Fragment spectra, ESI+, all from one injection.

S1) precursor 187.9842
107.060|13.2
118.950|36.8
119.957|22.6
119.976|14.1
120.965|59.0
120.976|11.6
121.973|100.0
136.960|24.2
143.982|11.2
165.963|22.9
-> Reads as inorganic or metal-containing ion. Estimated probability 0.80. Eluted at 400 s.

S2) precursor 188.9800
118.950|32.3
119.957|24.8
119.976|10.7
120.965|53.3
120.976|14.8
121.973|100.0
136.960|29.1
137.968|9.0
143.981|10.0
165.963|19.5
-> Reads as inorganic or metal-containing ion. Estimated probability 0.80. Eluted at 377 s.

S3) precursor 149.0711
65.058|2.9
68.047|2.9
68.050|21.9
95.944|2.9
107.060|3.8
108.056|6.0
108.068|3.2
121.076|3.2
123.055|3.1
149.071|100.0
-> Ion C8H9N2O+, likely [M+H]+ of C8H8N2O; structure open. Estimated probability 0.74. Eluted at 394 s.
Peak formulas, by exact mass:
- 68.050 = C4H6N+ loss of C4H3NO
- 107.060 = C6H7N2+ loss of C2H2O
- 108.068 = C6H8N2+•
- 121.076 = C7H9N2+ loss of CO
- 123.055 = C6H7N2O+ loss of C2H2
- 149.071 = C8H9N2O+ (precursor)
Candidates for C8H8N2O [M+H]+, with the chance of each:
- 3,4-dihydropyrido[1,2-a]pyrimidin-2-one, O=C1CCN2C=CC=CC2=N1: 14%
- 3,4-dihydro-1H-quinoxalin-2-one, O=C1CNc2ccccc2N1: 5%
- not listed: 81%

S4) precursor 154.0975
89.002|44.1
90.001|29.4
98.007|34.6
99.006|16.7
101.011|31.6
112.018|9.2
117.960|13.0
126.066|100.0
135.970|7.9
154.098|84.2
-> Ion C7H12N3O+, likely [M+H]+ of C7H11N3O; structure open. Eluted at 392 s.

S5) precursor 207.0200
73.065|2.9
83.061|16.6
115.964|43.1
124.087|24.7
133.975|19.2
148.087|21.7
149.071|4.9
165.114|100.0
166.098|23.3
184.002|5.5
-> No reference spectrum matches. Formula: undetermined. Eluted at 374 s.

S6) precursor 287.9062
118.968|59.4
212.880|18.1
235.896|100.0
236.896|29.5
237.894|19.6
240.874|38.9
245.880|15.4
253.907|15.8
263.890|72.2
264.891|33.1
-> Reads as inorganic or metal-containing ion. Estimated probability 0.80. Eluted at 399 s.

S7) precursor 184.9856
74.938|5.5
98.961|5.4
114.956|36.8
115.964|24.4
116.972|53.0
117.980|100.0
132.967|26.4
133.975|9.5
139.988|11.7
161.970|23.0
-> Reads as inorganic or metal-containing ion. Estimated probability 0.80. Eluted at 383 s.

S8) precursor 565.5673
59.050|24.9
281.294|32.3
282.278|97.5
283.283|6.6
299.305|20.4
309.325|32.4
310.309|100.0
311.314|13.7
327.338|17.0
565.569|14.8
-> [M+H]+ of C36H72N2O2; probably N-[2-(hexadecanoylamino)ethyl]octadecanamide, CCCCCCCCCCCCCCCCCC(=O)NCCNC(=O)CCCCCCCCCCCCCCC or a near isomer. Estimated probability 0.73. Eluted at 400 s.
Peak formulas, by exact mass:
- 59.050 = C3H7O+
- 281.294 = C18H37N2+
- 282.278 = C18H36NO+
- 299.305 = C18H39N2O+
- 309.325 = C20H41N2+
- 310.309 = C20H40NO+
- 327.338 = C20H43N2O+
- 565.569 = C36H73N2O2+ (precursor)
Candidates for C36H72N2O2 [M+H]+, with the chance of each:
- N-[2-(hexadecanoylamino)ethyl]octadecanamide, CCCCCCCCCCCCCCCCCC(=O)NCCNC(=O)CCCCCCCCCCCCCCC: 73%
- not listed: 27%

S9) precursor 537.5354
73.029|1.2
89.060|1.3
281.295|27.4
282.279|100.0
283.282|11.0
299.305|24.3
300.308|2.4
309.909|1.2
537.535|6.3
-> Tentatively N-[2-(hexadecanoylamino)ethyl]hexadecanamide, CCCCCCCCCCCCCCCC(=O)NCCNC(=O)CCCCCCCCCCCCCCC or a related isomer (C34H68N2O2, [M+H]+). Class: Fatty Acyls. Estimated probability 0.68. Eluted at 362 s.
Peak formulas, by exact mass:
- 281.295 = C18H37N2+
- 282.279 = C18H36NO+
- 299.305 = C18H39N2O+
- 537.535 = C34H69N2O2+ (precursor)
Candidates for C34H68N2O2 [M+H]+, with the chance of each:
- N-[2-(hexadecanoylamino)ethyl]hexadecanamide, CCCCCCCCCCCCCCCC(=O)NCCNC(=O)CCCCCCCCCCCCCCC: 68%
- not listed: 32%

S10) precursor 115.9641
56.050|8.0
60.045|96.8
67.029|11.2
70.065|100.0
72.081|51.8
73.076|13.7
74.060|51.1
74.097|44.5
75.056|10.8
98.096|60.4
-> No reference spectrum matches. Formula: undetermined. Eluted at 383 s.

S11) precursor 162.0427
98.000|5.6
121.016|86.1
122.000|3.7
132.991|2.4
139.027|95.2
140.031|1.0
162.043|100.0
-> Probably not a sample metabolite as such: calcium adduct ion, CaC2H10N4O2+. Estimated probability 0.67. Eluted at 391 s.

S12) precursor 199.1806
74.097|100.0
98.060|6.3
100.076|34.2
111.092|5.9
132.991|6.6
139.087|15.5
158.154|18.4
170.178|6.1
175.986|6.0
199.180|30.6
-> Ion C11H23N2O+, likely [M+H]+ of C11H22N2O; structure open. Estimated probability 0.83. Eluted at 402 s.
Peak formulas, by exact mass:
- 74.097 = C4H12N+
- 98.060 = C5H8NO+
- 100.076 = C5H10NO+ loss of C6H13N
- 111.092 = C6H11N2+ loss of C5H12O
- 158.154 = C9H20NO+ loss of C2H3N
- 199.180 = C11H23N2O+ (precursor)
Candidates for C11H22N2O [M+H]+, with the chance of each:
- 3-cyclohexyl-1,1-diethylurea, CCN(CC)C(=O)NC1CCCCC1: 36%
- not listed: 64%

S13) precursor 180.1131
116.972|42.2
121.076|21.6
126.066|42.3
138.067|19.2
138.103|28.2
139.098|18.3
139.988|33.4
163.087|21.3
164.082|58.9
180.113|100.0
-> Ion formula probably C9H14N3O+. Estimated probability 0.81. Eluted at 366 s.
Peak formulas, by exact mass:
- 121.076 = C7H9N2+ loss of C2H5NO
- 126.066 = C5H8N3O+ loss of C4H6
- 138.067 = C6H8N3O+ loss of C3H6
- 138.103 = C7H12N3+ loss of C2H2O
- 163.087 = C9H11N2O+ loss of NH3
- 164.082 = C8H10N3O+ loss of CH4
- 180.113 = C9H14N3O+ (precursor)

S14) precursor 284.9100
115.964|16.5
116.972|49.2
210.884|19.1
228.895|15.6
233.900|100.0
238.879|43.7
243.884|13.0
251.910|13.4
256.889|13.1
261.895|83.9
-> Reads as inorganic or metal-containing ion. Estimated probability 0.80. Eluted at 383 s.

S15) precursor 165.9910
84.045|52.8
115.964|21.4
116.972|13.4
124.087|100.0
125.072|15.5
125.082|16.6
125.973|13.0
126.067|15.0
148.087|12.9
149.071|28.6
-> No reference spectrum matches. Formula: undetermined. Eluted at 383 s.

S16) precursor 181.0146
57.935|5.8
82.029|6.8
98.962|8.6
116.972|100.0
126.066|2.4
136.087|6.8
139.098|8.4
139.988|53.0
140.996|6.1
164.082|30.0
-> Reads as inorganic or metal-containing ion. A better scan would help confirm this. Estimated probability 0.77. Eluted at 373 s.

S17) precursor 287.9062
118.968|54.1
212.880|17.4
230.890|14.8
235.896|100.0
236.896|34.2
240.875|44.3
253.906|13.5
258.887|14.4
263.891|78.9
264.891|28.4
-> Reads as inorganic or metal-containing ion. Estimated probability 0.80. Eluted at 379 s.

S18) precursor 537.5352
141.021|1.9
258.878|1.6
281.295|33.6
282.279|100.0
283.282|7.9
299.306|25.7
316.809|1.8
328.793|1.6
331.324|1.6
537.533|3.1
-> Tentatively N-[2-(hexadecanoylamino)ethyl]hexadecanamide, CCCCCCCCCCCCCCCC(=O)NCCNC(=O)CCCCCCCCCCCCCCC or a related isomer (C34H68N2O2, [M+H]+). Class: Fatty Acyls. Estimated probability 0.68. Eluted at 384 s.
Peak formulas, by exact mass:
- 281.295 = C18H37N2+
- 282.279 = C18H36NO+
- 299.306 = C18H39N2O+
- 537.533 = C34H69N2O2+ (precursor)
Candidates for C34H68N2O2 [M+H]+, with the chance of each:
- N-[2-(hexadecanoylamino)ethyl]hexadecanamide, CCCCCCCCCCCCCCCC(=O)NCCNC(=O)CCCCCCCCCCCCCCC: 68%
- not listed: 32%

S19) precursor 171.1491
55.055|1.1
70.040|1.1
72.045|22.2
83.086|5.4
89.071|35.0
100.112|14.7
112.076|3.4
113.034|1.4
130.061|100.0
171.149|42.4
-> Ion C9H19N2O+, likely [M+H]+ of C9H18N2O; structure open. Eluted at 392 s.

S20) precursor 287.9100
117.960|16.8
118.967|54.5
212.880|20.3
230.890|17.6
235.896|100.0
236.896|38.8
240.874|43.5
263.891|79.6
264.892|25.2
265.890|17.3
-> Reads as inorganic or metal-containing ion. Estimated probability 0.80. Eluted at 389 s.

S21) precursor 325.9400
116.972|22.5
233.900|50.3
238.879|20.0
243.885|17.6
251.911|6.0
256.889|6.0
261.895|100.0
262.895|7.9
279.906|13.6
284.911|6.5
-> Reads as inorganic or metal-containing ion. Estimated probability 0.80. Eluted at 385 s.

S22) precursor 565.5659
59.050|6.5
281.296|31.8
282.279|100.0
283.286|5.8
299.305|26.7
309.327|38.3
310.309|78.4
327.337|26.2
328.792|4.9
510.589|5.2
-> [M+H]+ of C36H72N2O2; probably N-[2-(hexadecanoylamino)ethyl]octadecanamide, CCCCCCCCCCCCCCCCCC(=O)NCCNC(=O)CCCCCCCCCCCCCCC or a near isomer. Class: Fatty Acyls. Estimated probability 0.73. Eluted at 368 s.
Peak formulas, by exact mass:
- 59.050 = C3H7O+
- 281.296 = C18H37N2+
- 282.279 = C18H36NO+
- 299.305 = C18H39N2O+
- 309.327 = C20H41N2+
- 327.337 = C20H43N2O+
Candidates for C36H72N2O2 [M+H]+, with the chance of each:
- N-[2-(hexadecanoylamino)ethyl]octadecanamide, CCCCCCCCCCCCCCCCCC(=O)NCCNC(=O)CCCCCCCCCCCCCCC: 73%
- not listed: 27%

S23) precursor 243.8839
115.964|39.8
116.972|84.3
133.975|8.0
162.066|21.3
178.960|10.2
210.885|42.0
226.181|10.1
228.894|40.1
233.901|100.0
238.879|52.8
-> Reads as inorganic or metal-containing ion. Estimated probability 0.80. Eluted at 381 s.

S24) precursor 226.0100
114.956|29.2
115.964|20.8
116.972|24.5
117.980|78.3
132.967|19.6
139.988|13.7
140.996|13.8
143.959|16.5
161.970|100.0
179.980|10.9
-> Reads as inorganic or metal-containing ion. Estimated probability 0.80. Eluted at 408 s.

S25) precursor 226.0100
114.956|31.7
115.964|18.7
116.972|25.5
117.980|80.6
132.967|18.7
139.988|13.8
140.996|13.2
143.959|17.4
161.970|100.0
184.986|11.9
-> Reads as inorganic or metal-containing ion. Estimated probability 0.80. Eluted at 387 s.

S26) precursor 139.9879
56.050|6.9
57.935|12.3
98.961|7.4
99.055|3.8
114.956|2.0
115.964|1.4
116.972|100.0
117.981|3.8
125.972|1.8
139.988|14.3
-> Reads as inorganic or metal-containing ion. A better scan would help confirm this. Estimated probability 0.78. Eluted at 403 s.

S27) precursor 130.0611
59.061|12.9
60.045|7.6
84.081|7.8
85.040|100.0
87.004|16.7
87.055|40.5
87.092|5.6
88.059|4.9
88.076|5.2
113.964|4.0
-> Ion C4H8N3O2+, likely [M+H]+ of C4H7N3O2; structure open. Estimated probability 0.85. Eluted at 365 s.
Peak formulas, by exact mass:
- 59.061 = C2H7N2+ loss of C2HNO2
- 60.045 = C2H6NO+ loss of C2H2N2O
- 85.040 = C3H5N2O+ loss of CH3NO
- 87.055 = C3H7N2O+ loss of HNCO

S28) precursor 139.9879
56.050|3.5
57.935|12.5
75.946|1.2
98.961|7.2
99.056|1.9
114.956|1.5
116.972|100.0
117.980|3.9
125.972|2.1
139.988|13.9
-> Reads as inorganic or metal-containing ion. Estimated probability 0.80. Eluted at 382 s.

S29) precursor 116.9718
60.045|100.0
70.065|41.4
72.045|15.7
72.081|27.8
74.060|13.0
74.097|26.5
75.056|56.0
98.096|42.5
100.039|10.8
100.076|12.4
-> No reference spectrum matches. Formula: undetermined. Eluted at 394 s.

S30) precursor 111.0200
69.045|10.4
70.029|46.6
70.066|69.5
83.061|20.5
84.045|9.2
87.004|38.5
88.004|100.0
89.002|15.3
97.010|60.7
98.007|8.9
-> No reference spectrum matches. Formula: undetermined. Eluted at 366 s.

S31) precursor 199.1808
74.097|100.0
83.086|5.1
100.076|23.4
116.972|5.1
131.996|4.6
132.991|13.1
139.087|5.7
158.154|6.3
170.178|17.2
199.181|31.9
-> Ion C11H23N2O+, likely [M+H]+ of C11H22N2O; structure open. Estimated probability 0.83. Eluted at 379 s.
Peak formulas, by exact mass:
- 74.097 = C4H12N+
- 83.086 = C6H11+
- 100.076 = C5H10NO+ loss of C6H13N
- 158.154 = C9H20NO+ loss of C2H3N
- 199.181 = C11H23N2O+ (precursor)
Candidates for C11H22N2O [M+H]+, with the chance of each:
- 3-cyclohexyl-1,1-diethylurea, CCN(CC)C(=O)NC1CCCCC1: 36%
- not listed: 64%

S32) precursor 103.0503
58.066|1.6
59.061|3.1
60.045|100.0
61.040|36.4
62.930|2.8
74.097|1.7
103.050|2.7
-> [M+H]+ of C3H6N2O2, probably Acetylurea, CC(=O)NC(N)=O. Estimated probability 0.80. Eluted at 386 s.
Peak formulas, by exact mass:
- 60.045 = C2H6NO+ loss of HNCO
- 103.050 = C3H7N2O2+ (precursor)
Candidates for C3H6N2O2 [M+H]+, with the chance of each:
- Acetylurea, CC(=O)NC(N)=O: 80%
- not listed: 20%

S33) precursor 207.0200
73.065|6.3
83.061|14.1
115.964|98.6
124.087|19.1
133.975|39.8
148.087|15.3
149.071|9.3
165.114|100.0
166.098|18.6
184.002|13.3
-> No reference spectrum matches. Formula: undetermined. Eluted at 406 s.

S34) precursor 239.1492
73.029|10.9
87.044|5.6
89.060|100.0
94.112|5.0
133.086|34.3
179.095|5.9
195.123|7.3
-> [M+H]+ of C10H22O6, probably pentaethylene glycol, OCCOCCOCCOCCOCCO. Estimated probability 0.87. Eluted at 368 s.
Peak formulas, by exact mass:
- 73.029 = C3H5O2+
- 87.044 = C4H7O2+
- 89.060 = C4H9O2+ (*CCOCCO)
- 133.086 = C6H13O3+ (*CCOCCOCCO)
- 195.123 = C8H19O5+ loss of C2H4O
Candidates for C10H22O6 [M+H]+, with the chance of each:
- pentaethylene glycol, OCCOCCOCCOCCOCCO: 87%
- not listed: 13%

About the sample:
Source given for the study: environmental samples
MS platform: Q Exactive
Preparation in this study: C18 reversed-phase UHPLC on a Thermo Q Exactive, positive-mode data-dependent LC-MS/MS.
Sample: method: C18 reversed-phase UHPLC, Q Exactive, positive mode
Project: EMP 500 Metabolomics
